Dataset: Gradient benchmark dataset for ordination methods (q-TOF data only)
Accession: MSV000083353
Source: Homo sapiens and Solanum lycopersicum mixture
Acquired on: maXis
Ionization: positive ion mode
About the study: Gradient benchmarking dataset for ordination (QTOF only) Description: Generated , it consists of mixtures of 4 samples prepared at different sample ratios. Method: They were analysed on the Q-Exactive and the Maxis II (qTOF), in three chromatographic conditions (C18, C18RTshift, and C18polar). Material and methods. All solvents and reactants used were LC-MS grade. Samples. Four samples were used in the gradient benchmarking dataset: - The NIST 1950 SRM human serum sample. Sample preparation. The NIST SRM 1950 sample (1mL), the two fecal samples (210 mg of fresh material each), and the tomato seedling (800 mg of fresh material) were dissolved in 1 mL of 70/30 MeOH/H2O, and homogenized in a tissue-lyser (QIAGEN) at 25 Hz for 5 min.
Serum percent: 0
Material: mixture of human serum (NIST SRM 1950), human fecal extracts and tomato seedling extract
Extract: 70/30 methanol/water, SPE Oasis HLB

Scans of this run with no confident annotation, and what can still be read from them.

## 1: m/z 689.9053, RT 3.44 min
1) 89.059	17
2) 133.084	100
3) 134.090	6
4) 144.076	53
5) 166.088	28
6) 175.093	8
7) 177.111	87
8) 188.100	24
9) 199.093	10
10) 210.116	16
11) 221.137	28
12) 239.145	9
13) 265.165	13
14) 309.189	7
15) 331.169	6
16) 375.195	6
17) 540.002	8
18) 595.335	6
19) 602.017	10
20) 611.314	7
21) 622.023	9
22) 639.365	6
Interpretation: Low-mass fragments fit 144.076 C5H10N3O2+, 89.059 C4H9O2+. No confident formula. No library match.

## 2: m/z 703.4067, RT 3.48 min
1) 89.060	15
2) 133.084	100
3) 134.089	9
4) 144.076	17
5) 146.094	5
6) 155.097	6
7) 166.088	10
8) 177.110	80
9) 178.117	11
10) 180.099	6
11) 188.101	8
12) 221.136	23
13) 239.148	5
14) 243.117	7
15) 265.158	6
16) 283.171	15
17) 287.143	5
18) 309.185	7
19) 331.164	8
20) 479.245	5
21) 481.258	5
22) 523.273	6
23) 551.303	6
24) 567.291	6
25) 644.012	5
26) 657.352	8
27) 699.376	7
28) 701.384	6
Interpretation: Low-mass fragments fit 144.076 C5H10N3O2+, 89.060 C4H9O2+. No confident formula. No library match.

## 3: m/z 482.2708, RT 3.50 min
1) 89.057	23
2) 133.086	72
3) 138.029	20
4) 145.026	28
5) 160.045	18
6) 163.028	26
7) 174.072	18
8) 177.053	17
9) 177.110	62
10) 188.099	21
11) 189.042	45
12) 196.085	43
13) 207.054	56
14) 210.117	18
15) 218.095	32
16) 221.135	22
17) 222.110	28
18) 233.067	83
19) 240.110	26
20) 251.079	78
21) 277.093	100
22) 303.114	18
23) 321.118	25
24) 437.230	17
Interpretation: Low-mass fragments fit 138.029 C5H4N3O2+, 133.086 C6H13O3+. No confident formula. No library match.

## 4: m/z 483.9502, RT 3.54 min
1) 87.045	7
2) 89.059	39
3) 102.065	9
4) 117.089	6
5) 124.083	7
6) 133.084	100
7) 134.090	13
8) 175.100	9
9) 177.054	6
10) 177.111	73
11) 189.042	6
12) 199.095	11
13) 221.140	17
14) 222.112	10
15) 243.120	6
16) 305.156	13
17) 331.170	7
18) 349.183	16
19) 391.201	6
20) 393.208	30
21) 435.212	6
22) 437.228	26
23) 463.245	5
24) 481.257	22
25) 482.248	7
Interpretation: Low-mass fragments fit 102.065 C3H8N3O+, 87.045 C4H7O2+. No confident formula. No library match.

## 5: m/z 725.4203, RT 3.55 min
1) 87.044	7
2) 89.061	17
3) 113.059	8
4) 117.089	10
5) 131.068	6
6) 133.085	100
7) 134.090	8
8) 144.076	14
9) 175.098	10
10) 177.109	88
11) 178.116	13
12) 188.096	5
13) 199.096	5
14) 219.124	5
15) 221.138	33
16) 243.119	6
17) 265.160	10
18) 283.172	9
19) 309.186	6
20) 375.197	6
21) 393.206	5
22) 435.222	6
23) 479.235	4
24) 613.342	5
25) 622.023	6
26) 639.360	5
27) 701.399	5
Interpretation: Low-mass fragments fit 144.076 C5H10N3O2+, 87.044 C4H7O2+. No confident formula. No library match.

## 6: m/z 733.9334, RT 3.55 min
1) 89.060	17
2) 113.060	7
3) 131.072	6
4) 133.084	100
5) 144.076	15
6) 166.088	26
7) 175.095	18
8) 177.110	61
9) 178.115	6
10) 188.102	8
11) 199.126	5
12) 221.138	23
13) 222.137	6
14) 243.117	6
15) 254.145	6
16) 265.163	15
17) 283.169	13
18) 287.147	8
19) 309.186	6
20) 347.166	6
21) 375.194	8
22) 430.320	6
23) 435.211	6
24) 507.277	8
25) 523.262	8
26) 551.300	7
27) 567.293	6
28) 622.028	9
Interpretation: Low-mass fragments fit 113.060 C6H9O2+, 89.060 C4H9O2+. No confident formula. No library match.

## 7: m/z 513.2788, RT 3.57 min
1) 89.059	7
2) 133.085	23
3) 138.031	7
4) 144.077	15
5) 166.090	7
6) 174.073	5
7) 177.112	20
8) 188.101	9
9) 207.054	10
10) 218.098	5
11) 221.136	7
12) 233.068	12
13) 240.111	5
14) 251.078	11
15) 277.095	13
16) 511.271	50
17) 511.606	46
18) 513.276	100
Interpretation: Low-mass fragments fit 144.077 C5H10N3O2+, 89.059 C4H9O2+. No confident formula. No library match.

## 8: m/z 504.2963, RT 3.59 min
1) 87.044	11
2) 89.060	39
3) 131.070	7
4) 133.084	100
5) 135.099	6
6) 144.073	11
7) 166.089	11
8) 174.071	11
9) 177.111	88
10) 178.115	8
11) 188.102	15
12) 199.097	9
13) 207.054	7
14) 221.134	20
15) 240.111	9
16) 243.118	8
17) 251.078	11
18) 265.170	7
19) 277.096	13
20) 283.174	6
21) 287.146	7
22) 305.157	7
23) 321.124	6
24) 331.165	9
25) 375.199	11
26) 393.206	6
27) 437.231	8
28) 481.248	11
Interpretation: Ion formula probably C21H46NO12+. This scan alone may not settle the call.

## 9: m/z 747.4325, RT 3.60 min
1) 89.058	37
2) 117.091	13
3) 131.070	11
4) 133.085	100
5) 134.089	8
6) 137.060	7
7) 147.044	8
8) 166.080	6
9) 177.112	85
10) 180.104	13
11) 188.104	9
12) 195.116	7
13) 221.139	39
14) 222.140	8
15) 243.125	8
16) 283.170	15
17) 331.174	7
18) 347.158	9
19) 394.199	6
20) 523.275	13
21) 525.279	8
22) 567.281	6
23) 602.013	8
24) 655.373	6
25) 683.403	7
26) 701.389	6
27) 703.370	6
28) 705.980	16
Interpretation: Low-mass fragments fit 131.070 C6H11O3+, 117.091 C6H13O2+. No confident formula. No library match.

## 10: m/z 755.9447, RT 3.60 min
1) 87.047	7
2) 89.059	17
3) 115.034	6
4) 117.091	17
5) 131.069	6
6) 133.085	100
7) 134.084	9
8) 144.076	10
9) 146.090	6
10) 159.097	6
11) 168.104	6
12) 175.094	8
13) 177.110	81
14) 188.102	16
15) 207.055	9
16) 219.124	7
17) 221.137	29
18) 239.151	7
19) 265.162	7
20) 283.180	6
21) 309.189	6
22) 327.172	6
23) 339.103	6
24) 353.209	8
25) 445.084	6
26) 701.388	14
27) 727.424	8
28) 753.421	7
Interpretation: Low-mass fragments fit 144.076 C5H10N3O2+, 117.091 C6H13O2+, 89.059 C4H9O2+. No confident formula. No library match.

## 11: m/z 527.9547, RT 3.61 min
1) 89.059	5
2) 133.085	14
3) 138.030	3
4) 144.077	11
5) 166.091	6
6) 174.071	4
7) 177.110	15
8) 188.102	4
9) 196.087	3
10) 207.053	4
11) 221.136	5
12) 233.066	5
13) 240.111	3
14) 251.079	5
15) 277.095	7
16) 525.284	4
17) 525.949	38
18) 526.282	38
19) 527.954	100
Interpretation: Low-mass fragments fit 144.077 C5H10N3O2+, 138.030 C5H4N3O2+, 89.059 C4H9O2+. No confident formula. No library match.

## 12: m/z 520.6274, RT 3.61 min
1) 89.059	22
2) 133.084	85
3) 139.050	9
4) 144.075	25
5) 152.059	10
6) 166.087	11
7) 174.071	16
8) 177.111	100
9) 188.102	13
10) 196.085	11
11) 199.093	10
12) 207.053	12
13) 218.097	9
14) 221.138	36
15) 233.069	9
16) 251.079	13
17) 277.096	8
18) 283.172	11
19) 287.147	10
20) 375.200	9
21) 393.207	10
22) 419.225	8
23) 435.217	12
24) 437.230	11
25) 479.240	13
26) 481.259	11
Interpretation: Low-mass fragments fit 166.087 C9H12NO2+, 89.059 C4H9O2+. No confident formula. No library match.

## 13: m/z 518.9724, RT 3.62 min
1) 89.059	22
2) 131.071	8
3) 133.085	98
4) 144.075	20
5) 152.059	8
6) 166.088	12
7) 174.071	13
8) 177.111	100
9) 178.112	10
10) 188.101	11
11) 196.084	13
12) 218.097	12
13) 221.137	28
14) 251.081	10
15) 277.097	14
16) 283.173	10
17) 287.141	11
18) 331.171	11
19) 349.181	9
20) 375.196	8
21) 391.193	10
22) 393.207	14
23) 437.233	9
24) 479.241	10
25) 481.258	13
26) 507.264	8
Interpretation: Low-mass fragments fit 131.071 C6H11O3+, 89.059 C4H9O2+. No confident formula. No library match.

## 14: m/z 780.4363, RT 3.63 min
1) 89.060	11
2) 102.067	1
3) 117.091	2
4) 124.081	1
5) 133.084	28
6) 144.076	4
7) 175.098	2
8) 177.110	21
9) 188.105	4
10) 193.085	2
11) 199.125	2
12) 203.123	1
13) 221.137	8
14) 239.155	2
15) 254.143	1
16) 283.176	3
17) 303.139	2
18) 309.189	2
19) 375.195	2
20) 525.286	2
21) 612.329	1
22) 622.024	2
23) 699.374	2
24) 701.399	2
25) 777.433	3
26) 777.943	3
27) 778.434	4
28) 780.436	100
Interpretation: Low-mass fragments fit 144.076 C5H10N3O2+, 117.091 C6H13O2+, 89.060 C4H9O2+. No confident formula. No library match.

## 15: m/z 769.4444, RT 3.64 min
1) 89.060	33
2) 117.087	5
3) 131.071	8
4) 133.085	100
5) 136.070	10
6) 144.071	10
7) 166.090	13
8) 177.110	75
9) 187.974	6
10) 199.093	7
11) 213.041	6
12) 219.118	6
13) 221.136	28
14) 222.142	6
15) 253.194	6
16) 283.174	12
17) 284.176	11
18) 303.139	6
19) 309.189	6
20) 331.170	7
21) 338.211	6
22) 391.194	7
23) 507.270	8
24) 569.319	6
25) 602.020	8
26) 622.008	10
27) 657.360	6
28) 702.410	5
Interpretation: Low-mass fragments fit 131.071 C6H11O3+, 89.060 C4H9O2+. No confident formula. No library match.
